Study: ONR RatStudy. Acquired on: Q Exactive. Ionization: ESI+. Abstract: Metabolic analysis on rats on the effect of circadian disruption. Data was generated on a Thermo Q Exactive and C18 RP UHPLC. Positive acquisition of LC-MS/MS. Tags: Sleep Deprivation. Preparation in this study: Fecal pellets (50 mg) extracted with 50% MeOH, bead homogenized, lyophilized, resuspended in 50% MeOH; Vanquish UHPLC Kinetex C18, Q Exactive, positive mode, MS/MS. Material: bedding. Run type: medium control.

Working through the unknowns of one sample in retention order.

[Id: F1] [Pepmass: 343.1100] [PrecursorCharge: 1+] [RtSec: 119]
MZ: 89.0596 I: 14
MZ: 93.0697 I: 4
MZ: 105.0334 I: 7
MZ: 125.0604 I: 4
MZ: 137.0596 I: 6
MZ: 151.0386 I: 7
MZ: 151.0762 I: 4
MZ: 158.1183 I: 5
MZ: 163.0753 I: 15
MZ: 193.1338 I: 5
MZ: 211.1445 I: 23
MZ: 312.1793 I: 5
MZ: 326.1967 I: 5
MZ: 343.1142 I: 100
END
By mass alone: 158.1183 C8H16NO2+, 125.0604 C7H9O2+, 89.0596 C4H9O2+. Tentative formulas, best first: C12H20N2NaO8+, score 0.17. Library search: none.

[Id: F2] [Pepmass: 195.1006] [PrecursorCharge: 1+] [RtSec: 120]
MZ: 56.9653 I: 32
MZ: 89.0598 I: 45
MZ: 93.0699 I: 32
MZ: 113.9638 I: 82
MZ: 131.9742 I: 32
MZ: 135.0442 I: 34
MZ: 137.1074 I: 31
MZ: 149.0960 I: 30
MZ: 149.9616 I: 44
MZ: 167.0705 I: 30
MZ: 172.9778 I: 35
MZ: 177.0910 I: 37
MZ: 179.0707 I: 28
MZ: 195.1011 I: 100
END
Precursor loses H2O to 177.0910, C2H4 to 167.0705, CH2O2 to 149.0960. Ion formula probably C11H15O3+.

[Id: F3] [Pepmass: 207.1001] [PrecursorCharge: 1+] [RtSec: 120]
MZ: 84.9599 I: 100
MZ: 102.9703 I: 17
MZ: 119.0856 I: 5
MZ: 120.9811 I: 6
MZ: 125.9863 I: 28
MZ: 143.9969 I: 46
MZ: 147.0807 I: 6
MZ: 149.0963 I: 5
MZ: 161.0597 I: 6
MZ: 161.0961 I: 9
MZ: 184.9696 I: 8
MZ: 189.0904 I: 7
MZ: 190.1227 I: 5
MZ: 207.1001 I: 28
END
Likely calcium adduct ion: CaC6H19N2O3+.

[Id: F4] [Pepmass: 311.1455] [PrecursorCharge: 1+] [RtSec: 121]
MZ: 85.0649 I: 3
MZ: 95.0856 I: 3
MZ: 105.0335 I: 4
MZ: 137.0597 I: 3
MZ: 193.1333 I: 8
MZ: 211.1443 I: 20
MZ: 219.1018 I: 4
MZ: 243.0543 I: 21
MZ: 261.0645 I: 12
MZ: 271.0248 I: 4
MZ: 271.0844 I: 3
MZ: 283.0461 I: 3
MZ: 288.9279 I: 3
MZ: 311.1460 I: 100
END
By mass alone: 95.0856 C7H11+. No formula scored well. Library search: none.

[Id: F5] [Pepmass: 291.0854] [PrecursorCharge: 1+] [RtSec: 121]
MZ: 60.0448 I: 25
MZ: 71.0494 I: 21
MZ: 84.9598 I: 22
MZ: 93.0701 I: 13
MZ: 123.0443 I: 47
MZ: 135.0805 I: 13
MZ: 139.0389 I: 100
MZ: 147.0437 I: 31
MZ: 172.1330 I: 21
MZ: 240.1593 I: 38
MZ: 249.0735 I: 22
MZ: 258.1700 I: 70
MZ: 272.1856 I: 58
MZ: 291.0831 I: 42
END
Ion formula probably C15H15O6+.

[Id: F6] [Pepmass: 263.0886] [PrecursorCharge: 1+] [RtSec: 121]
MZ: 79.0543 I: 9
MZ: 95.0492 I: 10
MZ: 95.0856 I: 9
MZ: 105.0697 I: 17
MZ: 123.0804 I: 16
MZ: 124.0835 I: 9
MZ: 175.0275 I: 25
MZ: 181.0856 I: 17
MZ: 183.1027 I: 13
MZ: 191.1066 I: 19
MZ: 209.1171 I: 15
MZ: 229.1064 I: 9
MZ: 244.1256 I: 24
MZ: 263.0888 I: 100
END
Ion formula probably C12H16NaO5+.

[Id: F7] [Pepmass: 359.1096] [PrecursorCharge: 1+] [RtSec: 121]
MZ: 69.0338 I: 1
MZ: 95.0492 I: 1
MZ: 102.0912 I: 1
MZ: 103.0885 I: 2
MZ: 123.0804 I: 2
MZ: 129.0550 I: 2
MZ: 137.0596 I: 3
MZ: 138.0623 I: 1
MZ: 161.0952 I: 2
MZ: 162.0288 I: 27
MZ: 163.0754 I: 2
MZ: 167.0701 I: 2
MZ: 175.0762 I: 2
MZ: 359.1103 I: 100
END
Likely formula C17H20O7 ([M+Na]+, ion C17H20NaO7+). This scan alone may not settle the call.

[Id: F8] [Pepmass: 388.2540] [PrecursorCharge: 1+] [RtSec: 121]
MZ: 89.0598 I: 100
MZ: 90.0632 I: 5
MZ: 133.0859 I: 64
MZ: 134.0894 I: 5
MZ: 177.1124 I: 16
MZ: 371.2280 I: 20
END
Precursor loses NH3 to 371.2280. Likely Octaethylene glycol, OCCOCCOCCOCCOCCOCCOCCOCCO (C16H34O9, [M+NH4]+). Class: Organooxygen compounds.
Possible structures for C16H34O9 [M+NH4]+ (probability): Octaethylene glycol, OCCOCCOCCOCCOCCOCCOCCOCCO: 0.90; something else: 0.10

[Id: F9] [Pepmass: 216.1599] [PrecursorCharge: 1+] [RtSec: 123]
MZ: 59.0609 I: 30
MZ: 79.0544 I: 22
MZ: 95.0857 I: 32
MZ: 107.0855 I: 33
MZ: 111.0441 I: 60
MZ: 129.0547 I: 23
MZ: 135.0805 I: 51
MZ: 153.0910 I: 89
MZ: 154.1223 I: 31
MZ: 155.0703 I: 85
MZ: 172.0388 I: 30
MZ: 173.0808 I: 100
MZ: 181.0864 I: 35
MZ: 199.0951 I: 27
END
Ion formula probably C11H22NO3+.

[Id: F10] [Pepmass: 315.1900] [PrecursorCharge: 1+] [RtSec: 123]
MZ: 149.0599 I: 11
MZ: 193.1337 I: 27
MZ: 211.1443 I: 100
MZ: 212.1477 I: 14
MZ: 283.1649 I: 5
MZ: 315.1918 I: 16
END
Tentative formulas, best first: C15H27N2O5+, score 0.13. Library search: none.

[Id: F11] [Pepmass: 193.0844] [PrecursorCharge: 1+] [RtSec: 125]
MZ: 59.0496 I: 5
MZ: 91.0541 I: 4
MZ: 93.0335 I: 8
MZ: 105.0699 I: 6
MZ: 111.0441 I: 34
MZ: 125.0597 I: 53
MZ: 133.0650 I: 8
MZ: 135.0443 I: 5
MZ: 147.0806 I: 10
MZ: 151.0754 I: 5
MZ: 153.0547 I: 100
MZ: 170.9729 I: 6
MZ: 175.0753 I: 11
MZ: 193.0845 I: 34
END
Precursor loses H2O to 175.0753. Ion formula probably C9H14NaO3+. This ion alone may not settle the call.

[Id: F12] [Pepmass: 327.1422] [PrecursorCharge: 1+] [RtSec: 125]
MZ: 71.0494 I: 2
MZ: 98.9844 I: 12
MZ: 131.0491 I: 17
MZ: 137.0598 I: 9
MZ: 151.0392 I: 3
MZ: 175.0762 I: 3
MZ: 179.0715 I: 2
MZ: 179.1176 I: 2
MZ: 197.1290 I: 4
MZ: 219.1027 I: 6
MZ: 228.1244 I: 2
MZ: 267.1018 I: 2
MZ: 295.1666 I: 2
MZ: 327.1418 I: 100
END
No formula scored well. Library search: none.

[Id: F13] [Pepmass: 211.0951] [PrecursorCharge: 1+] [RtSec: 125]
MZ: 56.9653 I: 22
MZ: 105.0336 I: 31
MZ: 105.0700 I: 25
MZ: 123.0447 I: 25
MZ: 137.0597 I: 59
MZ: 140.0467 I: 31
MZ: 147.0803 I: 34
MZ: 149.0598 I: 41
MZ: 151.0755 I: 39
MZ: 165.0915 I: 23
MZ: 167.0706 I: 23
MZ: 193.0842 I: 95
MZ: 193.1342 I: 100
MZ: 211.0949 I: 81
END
Precursor loses H2O to 193.0842, CH2O2 + H2O to 147.0803. By mass alone: 123.0447 C7H7O2+, 105.0700 C8H9+. No formula scored well. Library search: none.

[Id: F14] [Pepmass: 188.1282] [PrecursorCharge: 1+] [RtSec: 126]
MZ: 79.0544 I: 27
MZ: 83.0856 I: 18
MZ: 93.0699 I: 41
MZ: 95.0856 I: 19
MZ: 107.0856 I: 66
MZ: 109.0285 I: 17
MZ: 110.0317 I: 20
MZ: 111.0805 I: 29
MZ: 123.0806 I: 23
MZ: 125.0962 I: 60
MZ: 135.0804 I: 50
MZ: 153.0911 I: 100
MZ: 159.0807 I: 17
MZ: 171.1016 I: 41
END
Precursor loses NH3 to 171.1016, H2O + NH3 to 153.0911. Likely formula C9H14O3 ([M+NH4]+, ion C9H18NO3+).

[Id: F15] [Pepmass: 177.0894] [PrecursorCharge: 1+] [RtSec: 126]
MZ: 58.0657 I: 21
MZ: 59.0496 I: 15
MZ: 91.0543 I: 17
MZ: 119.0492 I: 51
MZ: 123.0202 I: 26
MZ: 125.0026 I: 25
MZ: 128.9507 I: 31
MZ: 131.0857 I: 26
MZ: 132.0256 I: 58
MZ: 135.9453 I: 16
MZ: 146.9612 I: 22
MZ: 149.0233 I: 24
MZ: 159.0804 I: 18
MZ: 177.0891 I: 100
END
By mass alone: 131.0857 C10H11+, 91.0543 C7H7+, 58.0657 C3H8N+. No formula scored well. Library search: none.

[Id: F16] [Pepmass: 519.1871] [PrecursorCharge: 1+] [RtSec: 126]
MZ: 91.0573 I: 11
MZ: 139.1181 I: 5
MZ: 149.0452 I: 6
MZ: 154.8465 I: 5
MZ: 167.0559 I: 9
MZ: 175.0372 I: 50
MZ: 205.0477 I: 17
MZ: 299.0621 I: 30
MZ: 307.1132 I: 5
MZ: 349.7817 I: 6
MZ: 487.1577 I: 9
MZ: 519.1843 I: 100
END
Ion formula probably C26H31O11+. This scan alone may not settle the call.

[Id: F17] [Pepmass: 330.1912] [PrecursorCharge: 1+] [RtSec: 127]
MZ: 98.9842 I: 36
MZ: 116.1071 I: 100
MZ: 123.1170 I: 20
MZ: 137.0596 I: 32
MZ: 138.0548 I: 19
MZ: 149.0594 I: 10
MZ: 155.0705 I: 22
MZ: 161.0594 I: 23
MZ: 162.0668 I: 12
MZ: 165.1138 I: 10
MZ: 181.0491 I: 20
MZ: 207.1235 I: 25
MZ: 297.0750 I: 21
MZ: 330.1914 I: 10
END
By mass alone: 123.1170 C9H15+. No formula scored well. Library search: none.

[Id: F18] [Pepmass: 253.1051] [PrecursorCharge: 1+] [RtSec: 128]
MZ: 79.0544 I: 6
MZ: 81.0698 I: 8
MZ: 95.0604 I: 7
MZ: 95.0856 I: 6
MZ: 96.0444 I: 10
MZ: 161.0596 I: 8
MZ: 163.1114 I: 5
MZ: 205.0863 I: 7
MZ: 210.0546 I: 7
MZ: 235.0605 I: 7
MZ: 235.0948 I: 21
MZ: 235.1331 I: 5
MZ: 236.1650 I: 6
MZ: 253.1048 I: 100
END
Precursor loses H2O to 235.0948. Ion formula probably C11H18NaO5+. This ion alone may not settle the call.

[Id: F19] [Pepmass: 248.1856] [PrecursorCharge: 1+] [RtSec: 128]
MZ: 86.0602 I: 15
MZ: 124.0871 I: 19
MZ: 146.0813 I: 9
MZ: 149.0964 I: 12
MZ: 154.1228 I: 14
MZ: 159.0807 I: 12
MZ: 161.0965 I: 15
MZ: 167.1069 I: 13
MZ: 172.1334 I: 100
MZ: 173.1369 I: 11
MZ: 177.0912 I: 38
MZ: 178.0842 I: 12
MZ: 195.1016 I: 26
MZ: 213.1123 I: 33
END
Ion formula probably C12H26NO4+.

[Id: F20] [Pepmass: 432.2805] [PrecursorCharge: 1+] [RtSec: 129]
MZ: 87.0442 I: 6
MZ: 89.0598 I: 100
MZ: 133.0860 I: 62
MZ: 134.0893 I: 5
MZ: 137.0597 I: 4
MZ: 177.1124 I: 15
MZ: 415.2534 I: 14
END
Precursor loses NH3 to 415.2534. Likely Nonaethylene glycol, OCCOCCOCCOCCOCCOCCOCCOCCOCCO (C18H38O10, [M+NH4]+). Class: Organooxygen compounds.
Possible structures for C18H38O10 [M+NH4]+ (probability): Nonaethylene glycol, OCCOCCOCCOCCOCCOCCOCCOCCOCCO: 0.87; something else: 0.13

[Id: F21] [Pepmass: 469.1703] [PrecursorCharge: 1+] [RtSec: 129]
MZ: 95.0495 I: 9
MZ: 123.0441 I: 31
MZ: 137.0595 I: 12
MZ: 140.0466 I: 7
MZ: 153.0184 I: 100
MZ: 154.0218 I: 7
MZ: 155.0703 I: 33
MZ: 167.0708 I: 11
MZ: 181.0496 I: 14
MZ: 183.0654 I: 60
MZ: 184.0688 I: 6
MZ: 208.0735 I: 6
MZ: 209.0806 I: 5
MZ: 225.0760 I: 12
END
Likely formula C22H28O11 ([M+H]+, ion C22H29O11+).

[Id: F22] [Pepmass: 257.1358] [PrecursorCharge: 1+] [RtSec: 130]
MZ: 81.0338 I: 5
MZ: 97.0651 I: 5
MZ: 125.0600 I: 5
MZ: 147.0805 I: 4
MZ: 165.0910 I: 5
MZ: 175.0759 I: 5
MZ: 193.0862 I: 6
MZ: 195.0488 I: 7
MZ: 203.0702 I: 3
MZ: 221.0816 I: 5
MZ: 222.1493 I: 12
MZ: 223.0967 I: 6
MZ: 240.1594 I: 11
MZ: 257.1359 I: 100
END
No formula scored well. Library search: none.

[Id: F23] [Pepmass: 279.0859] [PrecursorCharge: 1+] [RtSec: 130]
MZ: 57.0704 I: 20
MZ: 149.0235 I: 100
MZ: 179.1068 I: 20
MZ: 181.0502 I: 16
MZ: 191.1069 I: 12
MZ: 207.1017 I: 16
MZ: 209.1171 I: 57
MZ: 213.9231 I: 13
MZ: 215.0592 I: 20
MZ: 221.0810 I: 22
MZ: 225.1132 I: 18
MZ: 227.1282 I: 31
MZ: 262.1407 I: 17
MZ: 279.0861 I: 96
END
By mass alone: 57.0704 C4H9+. No formula scored well. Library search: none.

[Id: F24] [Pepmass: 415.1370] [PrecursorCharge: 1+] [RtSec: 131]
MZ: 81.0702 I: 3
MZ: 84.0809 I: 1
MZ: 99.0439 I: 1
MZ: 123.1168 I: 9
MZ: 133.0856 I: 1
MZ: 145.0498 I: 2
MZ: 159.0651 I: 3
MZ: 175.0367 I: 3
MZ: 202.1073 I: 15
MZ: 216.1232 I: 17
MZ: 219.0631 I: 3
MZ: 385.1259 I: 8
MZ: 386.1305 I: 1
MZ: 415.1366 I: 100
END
Precursor loses CH2O to 385.1259. Ion formula probably C20H24NaO8+. This scan alone may not settle the call.

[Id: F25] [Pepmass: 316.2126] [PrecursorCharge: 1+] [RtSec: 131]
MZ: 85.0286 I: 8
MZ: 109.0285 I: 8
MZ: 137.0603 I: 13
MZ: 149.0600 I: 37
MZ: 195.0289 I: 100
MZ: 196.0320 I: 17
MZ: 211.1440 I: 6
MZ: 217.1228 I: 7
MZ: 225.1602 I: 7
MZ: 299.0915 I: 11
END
Ion formula probably C16H30NO5+. The call may need more than this one scan. Much of the strong signal is not assigned to this ion.

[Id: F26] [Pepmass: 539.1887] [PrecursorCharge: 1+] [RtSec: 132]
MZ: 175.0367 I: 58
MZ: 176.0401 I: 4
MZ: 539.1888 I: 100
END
Ion formula probably C27H32NaO10+.
Possible structures for C27H32O10 [M+Na]+ (probability): COc1cc(C(O)C(CO)Oc2ccc(C(O)C(CO)c3ccc(O)c(OC)c3)cc2OC)ccc1O: 0.29; something else: 0.71

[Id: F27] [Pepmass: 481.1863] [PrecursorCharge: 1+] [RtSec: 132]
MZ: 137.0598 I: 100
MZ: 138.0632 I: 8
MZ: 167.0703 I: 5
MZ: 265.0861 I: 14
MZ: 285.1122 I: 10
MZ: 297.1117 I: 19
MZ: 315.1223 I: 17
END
Ion formula probably C27H29O8+.

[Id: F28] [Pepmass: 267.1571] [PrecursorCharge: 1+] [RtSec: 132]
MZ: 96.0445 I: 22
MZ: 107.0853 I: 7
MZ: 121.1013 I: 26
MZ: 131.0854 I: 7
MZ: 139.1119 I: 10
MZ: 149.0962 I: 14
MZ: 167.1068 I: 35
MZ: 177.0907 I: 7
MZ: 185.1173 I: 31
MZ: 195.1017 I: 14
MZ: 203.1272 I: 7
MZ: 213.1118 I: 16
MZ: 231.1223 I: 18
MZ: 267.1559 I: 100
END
By mass alone: 131.0854 C10H11+, 107.0853 C8H11+. Tentative formulas, best first: C13H24NaO4+, score 0.11. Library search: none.

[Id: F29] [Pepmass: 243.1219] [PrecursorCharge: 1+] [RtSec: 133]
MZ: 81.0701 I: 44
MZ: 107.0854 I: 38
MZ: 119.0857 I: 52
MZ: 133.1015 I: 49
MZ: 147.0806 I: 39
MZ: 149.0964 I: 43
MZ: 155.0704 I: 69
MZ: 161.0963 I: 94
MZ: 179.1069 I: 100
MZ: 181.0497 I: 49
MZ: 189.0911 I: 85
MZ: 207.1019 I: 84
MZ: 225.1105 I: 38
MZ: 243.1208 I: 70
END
Precursor loses 2 H2O to 207.1019, 3 H2O to 189.0911, CH2O2 + H2O to 179.1069, C6H10O5 to 81.0701. By mass alone: 133.1015 C10H13+, 119.0857 C9H11+, 81.0701 C6H9+. Tentative formulas, best first: C12H19O5+, score 0.89. If right, neutral C12H18O5, [M+H]+. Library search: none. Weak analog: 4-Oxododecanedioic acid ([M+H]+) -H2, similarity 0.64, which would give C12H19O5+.
